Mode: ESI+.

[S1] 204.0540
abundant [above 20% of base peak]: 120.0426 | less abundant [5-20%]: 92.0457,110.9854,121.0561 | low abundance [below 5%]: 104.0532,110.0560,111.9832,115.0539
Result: Tentative formulas, best first: C7H11ClN3O2+ 0.21. It comes off at 1021 s.

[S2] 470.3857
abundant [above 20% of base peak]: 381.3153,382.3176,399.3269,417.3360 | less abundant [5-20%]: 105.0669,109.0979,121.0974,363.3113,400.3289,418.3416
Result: [M+NH4]+ of C27H48O5; a weak lead is 5beta-Bufol, CC(CCCC(C)(O)CO)C1CCC2C3C(O)CC4CC(O)CCC4(C)C3CC(O)C12C or something close to it. (p = 0.55). It comes off at 1023 s.
Candidates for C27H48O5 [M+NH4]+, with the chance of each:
  5beta-Bufol, CC(CCCC(C)(O)CO)C1CCC2C3C(O)CC4CC(O)CCC4(C)C3CC(O)C12C, p=14%
  5alpha-cholestan-3beta,6alpha,8beta,15alpha,24S-triol, CC(C)C(O)CCC(C)C1CC(O)C2C1(C)CCC1C3(C)CCC(O)CC3C(O)CC12O, p=6%
  5b-Cholestane-3a,7a,12a,24,25-pentol, CC(CCC(O)C(C)(C)O)C1CCC2C3C(O)CC4CC(O)CCC4(C)C3CC(O)C12C, p=6%
  5b-Cholestane-3a,7a,12a,23R,25-pentol, CC(CC(O)CC(C)(C)O)C1CCC2C3C(O)CC4CC(O)CCC4(C)C3CC(O)C12C, p=4%
  CC(C)C(O)CCC(C)C1CC(O)C2C3C(O)C(O)C4CC(O)CCC4(C)C3CCC12C, p=4%
  none of these, p=66%
Assigned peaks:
  m/z 417.3360 C27H45O3+
  m/z 399.3269 C27H43O2+
  m/z 381.3153 C27H41O+

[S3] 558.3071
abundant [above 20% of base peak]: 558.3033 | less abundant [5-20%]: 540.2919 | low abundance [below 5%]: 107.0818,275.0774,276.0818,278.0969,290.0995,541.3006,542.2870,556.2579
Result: Best ion formula, uncertain: C29H45NNaO8+. (p = 0.58). It comes off at 1024 s.
Assigned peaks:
  m/z 558.3033 precursor
  m/z 540.2919 C29H43NNaO7+

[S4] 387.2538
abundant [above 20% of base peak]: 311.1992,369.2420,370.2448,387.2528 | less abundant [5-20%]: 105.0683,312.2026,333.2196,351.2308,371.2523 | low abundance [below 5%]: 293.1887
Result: Best ion formula, uncertain: C24H35O4+. The call may need more than this one scan. (p = 0.57). It comes off at 1026 s.
Candidates, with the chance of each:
  12alpha-hydroxy-3-oxochola-4,6-dien-24-oate, CC(CCC(=O)O)C1CCC2C3C=CC4=CC(=O)CCC4(C)C3CC(O)C12C as [M+H]+, p=11%
  3alpha,12alpha-Dihydroxy-6-oxo-5beta-chol-7-en-24-oic Acid, CC(CCC(=O)O)C1CCC2C3=CC(=O)C4CC(O)CCC4(C)C3CC(O)C21C as [M+H-H2O]+, p=3%
  none of these, p=86%
Assigned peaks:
  m/z 387.2528 precursor
  m/z 369.2420 C24H33O3+
  m/z 351.2308 C24H31O2+
  m/z 333.2196 C24H29O+
  m/z 311.1992 C21H27O2+
  m/z 293.1887 C21H25O+
  m/z 105.0683 C8H9+

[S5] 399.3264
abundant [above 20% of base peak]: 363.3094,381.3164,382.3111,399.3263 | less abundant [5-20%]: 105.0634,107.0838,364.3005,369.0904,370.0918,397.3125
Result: Best ion formula, uncertain: C27H43O2+. (p = 0.87). It comes off at 1033 s.
Candidates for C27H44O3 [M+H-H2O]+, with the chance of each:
  Calcitriol, C=C1C(=CC=C2CCCC3(C)C2CCC3C(C)CCCC(C)(C)O)CC(O)CC1O, p=24%
  Tacalcitol, C=C1C(=CC=C2CCCC3(C)C2CCC3C(C)CCC(O)C(C)C)CC(O)CC1O, p=10%
  CC(CCCC(C)(C)O)C1CC(=O)C2=C3CCC4CC(O)CCC4(C)C3CCC21C, p=8%
  none of these, p=58%
Assigned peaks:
  m/z 399.3263 precursor
  m/z 381.3164 C27H41O+
  m/z 107.0838 C8H11+

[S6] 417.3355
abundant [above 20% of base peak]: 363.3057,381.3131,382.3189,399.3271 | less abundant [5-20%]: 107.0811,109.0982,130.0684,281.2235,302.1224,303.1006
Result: Tentative formulas, best first: C27H45O3+ 0.64. If C27H45O3+: main product ions: 399.3271 C27H43O2+, 381.3131 C27H41O+, 363.3057 C27H39+. It comes off at 1033 s.

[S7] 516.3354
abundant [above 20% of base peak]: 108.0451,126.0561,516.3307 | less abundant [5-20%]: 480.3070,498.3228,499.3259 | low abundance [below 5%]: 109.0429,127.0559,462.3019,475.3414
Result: Losses from the precursor: H2O to 498.3228, 2 H2O to 480.3070. Low-mass fragments fit 108.0451 C6H6NO+. It comes off at 1035 s.

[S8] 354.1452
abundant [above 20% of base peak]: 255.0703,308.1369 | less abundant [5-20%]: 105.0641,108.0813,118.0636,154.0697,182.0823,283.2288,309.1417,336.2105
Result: Losses from the precursor: CH2O2 to 308.1369. Low-mass fragments fit 108.0813 C7H10N+, 105.0641 C3H9N2O2+. It comes off at 1037 s.

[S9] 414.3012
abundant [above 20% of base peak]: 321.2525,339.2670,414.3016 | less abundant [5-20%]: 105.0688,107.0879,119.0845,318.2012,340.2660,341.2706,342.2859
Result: Best ion formula, uncertain: C26H40NO3+. May be an in-source fragment. It comes off at 1038 s.

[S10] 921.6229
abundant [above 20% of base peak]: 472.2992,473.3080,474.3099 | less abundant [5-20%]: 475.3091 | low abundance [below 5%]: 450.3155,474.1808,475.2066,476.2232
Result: Best ion formula, uncertain: C52H86N2NaO10+. (p = 0.89). It comes off at 1039 s.
Candidates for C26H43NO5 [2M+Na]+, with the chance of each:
  Glycoursodeoxycholic acid, CC(CCC(=O)NCC(=O)O)C1CCC2C3C(O)CC4CC(O)CCC4(C)C3CCC12C, p=25%
  glycodeoxycholic acid, CC(CCC(=O)NCC(=O)O)C1CCC2C3CCC4CC(O)CCC4(C)C3CC(O)C12C, p=6%
  none of these, p=69%

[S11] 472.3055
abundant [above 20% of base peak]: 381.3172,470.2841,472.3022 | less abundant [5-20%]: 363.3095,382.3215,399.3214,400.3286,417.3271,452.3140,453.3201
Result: Ion formula C26H43NNaO5+; adduct and structure open. This ion alone may not settle the call. It comes off at 1042 s.

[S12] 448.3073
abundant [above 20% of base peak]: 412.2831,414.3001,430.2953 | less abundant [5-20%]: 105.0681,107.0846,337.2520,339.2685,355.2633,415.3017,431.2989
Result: Ion formula C26H42NO5+; adduct and structure open. (p = 1.00). It comes off at 1044 s.
Assigned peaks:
  m/z 430.2953 C26H40NO4+
  m/z 412.2831 C26H38NO3+
  m/z 355.2633 C24H35O2+
  m/z 339.2685 C24H35O+
  m/z 337.2520 C24H33O+
  m/z 107.0846 C8H11+
  m/z 105.0681 C8H9+

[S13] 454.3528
abundant [above 20% of base peak]: 383.2950,384.2953,401.3039 | less abundant [5-20%]: 105.0701,107.0818,325.2571,365.2860,402.3080,416.3068 | low abundance [below 5%]: 385.2977
Result: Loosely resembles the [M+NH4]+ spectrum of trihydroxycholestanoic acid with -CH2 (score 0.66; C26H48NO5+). Tentative formulas, best first: C26H48NO5+ 0.25. Low-mass fragments fit 105.0701 C8H9+. It comes off at 1047 s.

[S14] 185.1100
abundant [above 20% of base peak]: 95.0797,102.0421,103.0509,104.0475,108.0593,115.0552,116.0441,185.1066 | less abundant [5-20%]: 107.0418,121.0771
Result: Best ion formula, uncertain: C12H13N2+. This scan alone may not settle the call. Much of the strong signal is not assigned to this ion. It comes off at 1047 s.

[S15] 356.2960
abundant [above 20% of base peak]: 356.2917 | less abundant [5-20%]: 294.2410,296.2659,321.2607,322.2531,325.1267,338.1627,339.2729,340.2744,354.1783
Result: Best ion formula, uncertain: C24H38NO+. This scan alone may not settle the call. It comes off at 1059 s.

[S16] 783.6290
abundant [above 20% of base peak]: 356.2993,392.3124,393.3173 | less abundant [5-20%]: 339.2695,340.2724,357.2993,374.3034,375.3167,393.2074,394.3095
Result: Best ion formula, uncertain: C48H83N2O6+. (p = 0.64). It comes off at 1060 s.
Candidates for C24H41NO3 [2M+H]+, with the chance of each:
  CC(CCC(N)=O)C1CCC2C3CCC4CC(O)CCC4(C)C3CC(O)C12C, p=19%
  CC(CCC(N)=O)C1CCC2C3C(O)CC4CC(O)CCC4(C)C3CCC12C, p=4%
  CC(CCC(N)=O)C1C(O)(O)CC2C3CCC4CCCCC4(C)C3CCC21C, p=3%
  none of these, p=74%
Assigned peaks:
  m/z 394.3095 C27H40NO+
  m/z 392.3124 C24H42NO3+
  m/z 374.3034 C24H40NO2+
  m/z 357.2993 C21H41O4+
  m/z 339.2695 C24H35O+

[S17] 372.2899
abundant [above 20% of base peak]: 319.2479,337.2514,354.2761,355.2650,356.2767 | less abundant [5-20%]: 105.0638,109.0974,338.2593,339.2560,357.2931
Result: Losses from the precursor: H2O to 354.2761, H2O + NH3 to 337.2514. It comes off at 1063 s.

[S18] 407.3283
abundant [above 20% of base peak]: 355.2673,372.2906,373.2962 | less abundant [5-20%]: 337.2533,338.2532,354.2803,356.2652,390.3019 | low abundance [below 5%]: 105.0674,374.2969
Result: Likely formula C24H39NO3 ([M+NH4]+, ion C24H43N2O3+). (p = 0.74). It comes off at 1068 s.
Assigned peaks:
  m/z 372.2906 C24H38NO2+
  m/z 354.2803 C24H36NO+

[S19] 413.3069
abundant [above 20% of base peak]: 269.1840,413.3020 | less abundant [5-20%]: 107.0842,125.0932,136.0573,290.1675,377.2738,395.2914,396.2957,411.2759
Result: Best ion formula, uncertain: C27H41O3+. It comes off at 1072 s.

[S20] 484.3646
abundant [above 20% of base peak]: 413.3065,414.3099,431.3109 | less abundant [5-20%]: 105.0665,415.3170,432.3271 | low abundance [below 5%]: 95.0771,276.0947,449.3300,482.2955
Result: [M+NH4]+ of C27H46O6; probably CC(CCCC(CO)C(=O)O)C1CCC2C3C(O)CC4CC(O)CCC4(C)C3CC(O)C12C or a near isomer. (p = 0.79). It comes off at 1074 s.
Candidates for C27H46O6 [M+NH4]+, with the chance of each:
  CC(CCC(O)C(C)C(=O)O)C1CCC2C3C(O)CC4CC(O)CCC4(C)C3CC(O)C12C, p=29%
  CC(CCCC(C)(O)C(=O)O)C1CCC2C3C(O)CC4CC(O)CCC4(C)C3CC(O)C12C, p=9%
  CC(CC(O)CC(C)C1CCC2C3C(O)CC4CC(O)CCC4(C)C3CC(O)C12C)C(=O)O, p=8%
  CC(CCCC(C)C1CCC2C3C(O)C(O)C4CC(O)CCC4(C)C3CC(O)C12C)C(=O)O, p=7%
  CC(CCCC(CO)C(=O)O)C1CCC2C3C(O)CC4CC(O)CCC4(C)C3CC(O)C12C, p=5%
  none of these, p=42%
Assigned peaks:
  m/z 432.3271 C23H46NO6+
  m/z 431.3109 C27H43O4+
  m/z 413.3065 C27H41O3+

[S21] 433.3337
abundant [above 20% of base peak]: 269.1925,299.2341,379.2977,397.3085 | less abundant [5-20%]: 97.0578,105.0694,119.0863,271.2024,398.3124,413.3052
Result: Likely formula C27H44O4 ([M+H]+, ion C27H45O4+). (p = 0.77). It comes off at 1091 s.
Assigned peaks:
  m/z 397.3085 C27H41O2+
  m/z 379.2977 C27H39O+
  m/z 299.2341 C21H31O+
  m/z 271.2024 C19H27O+
  m/z 119.0863 C9H11+
  m/z 105.0694 C8H9+

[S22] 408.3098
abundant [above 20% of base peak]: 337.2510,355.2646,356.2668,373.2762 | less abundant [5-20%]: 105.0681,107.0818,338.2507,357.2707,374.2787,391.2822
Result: Ion formula C24H42NO4+; adduct and structure open. It comes off at 1095 s.

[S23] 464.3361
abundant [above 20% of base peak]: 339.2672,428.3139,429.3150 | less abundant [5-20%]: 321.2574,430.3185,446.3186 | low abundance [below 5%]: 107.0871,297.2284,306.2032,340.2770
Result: [M+H]+ of C27H45NO5; probably CC(CCC(=O)NCCC(=O)O)C1CCC2C3CCC4CC(O)CCC4(C)C3CC(O)C12C or a near isomer. (p = 0.72). It comes off at 1096 s.
Assigned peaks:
  m/z 428.3139 C27H42NO3+
  m/z 339.2672 C24H35O+
  m/z 321.2574 C24H33+
  m/z 306.2032 C18H28NO3+

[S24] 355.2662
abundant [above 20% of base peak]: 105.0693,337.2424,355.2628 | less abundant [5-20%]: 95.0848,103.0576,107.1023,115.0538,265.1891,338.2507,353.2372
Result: Low-mass fragments fit 115.0538 C9H7+, 105.0693 C8H9+, 95.0848 C7H11+. It comes off at 1096 s.

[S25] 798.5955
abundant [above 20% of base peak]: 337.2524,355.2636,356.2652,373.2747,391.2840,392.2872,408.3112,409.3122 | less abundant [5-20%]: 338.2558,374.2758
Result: Best ion formula, uncertain: C48H80NO8+. This ion alone may not settle the call. (p = 0.85). It comes off at 1098 s.
Assigned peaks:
  m/z 408.3112 C24H42NO4+
  m/z 391.2840 C24H39O4+
  m/z 355.2636 C24H35O2+
  m/z 337.2524 C24H33O+

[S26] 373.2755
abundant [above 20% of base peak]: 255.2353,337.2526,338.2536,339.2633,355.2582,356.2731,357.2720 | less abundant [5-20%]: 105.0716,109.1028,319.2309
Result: Likely formula C24H36O3 ([M+H]+, ion C24H37O3+). Much of the strong signal is not assigned to this ion. It comes off at 1099 s.

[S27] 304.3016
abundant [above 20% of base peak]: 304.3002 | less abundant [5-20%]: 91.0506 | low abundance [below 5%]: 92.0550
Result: Ion formula C21H38N+; adduct and structure open. This scan alone may not settle the call. It comes off at 1115 s.

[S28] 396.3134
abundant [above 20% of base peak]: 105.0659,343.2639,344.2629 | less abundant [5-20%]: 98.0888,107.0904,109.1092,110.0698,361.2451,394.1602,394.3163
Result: Best ion formula, uncertain: C23H42NO4+. It comes off at 1117 s.

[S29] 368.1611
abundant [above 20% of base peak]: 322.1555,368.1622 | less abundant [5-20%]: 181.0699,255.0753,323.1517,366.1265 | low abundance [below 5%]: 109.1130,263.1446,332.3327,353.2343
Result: Likely formula C20H21N3O4 ([M+H]+, ion C20H22N3O4+). (p = 0.77). It comes off at 1118 s.
Candidates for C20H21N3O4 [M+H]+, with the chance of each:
  Neocitrullamon, NC(CCCN1C(=O)NC(c2ccccc2)(c2ccccc2)C1=O)C(=O)O, p=49%
  none of these, p=51%
Assigned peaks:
  m/z 368.1622 precursor
  m/z 322.1555 C19H20N3O2+
  m/z 255.0753 C14H11N2O3+

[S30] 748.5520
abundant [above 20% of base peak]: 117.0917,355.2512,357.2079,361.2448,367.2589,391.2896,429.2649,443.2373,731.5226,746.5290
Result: Tentative formulas, best first: C40H79NO9P+ 0.54. If right, neutral C40H78NO9P, [M+H]+. If C40H79NO9P+: fragment formulas: 731.5226 C40H76O9P+, 443.2373 C19H40O9P+, 117.0917 C6H13O2+. Losses from the precursor: NH3 to 731.5226. It comes off at 1120 s.

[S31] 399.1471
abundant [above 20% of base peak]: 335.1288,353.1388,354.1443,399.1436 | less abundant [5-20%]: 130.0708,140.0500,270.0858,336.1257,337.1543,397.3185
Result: Losses from the precursor: CH2O2 to 353.1388, CH2O2 + H2O to 335.1288. It comes off at 1122 s.

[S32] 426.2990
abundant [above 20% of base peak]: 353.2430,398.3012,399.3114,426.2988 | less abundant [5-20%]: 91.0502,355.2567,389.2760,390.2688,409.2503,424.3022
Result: Losses from the precursor: CO to 398.3012. It comes off at 1129 s.

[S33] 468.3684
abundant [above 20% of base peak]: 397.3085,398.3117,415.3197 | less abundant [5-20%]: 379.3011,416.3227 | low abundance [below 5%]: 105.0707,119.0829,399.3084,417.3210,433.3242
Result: [M+NH4]+ of C27H46O5; a weak lead is trihydroxycholestanoic acid, CC(CCCC(C)C1CCC2C3C(O)CC4CC(O)CCC4(C)C3CC(O)C12C)C(=O)O or something close to it. This scan alone may not settle the call. (p = 0.52). It comes off at 1130 s.
Assigned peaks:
  m/z 415.3197 C27H43O3+
  m/z 397.3085 C27H41O2+

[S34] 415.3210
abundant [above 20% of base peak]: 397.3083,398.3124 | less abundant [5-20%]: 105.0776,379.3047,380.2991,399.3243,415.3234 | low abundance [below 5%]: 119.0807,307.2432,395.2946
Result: Likely formula C27H42O3 ([M+H]+, ion C27H43O3+). Likely class: Steroids and steroid derivatives. (p = 0.82). It comes off at 1132 s.
Candidates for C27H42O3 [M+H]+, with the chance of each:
  delta7-Dafachronic acid, CC(CCCC(C)C1CCC2C3=CCC4CC(=O)CCC4(C)C3CCC21C)C(=O)O, p=18%
  none of these, p=82%
Assigned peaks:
  m/z 415.3234 precursor
  m/z 397.3083 C27H41O2+

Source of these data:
Source: Bacteria (unidentified marine isolate)
MS platform: micrOTOF-Q II
Sample metadata: extract: ethyl acetate; material: bacterial culture extract; medium: A1 liquid medium; insecticidal activity class: C; method: C18 reverse phase, ESI positive, micrOTOF-Q II
Title: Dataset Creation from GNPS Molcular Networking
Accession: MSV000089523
